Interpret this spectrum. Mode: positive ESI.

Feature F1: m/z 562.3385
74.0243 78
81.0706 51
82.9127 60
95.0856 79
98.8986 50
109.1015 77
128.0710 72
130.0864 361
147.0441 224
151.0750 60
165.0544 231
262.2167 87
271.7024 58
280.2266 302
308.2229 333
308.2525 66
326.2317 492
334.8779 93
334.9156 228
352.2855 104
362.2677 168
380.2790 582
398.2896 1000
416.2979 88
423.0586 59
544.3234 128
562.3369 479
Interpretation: Candidate ion formulas, none certain: C31H48NO8+ 0.62; C28H52NO8S+ 0.18. Small ions: 130.0864 C6H12NO2+, 128.0710 C6H10NO2+, 109.1015 C8H13+, 95.0856 C7H11+, 81.0706 C6H9+, 74.0243 C2H4NO2+. Retention time: 6.7 min.

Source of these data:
Sample origin: Anethum foeniculum
Acquired on: Orbitrap Fusion
Study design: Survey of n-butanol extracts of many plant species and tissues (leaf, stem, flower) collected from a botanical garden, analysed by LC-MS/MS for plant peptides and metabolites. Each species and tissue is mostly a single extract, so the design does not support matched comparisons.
Setting: botanical garden, adult live plants
Material: flower
Data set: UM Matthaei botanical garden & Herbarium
Tags: Plant peptides
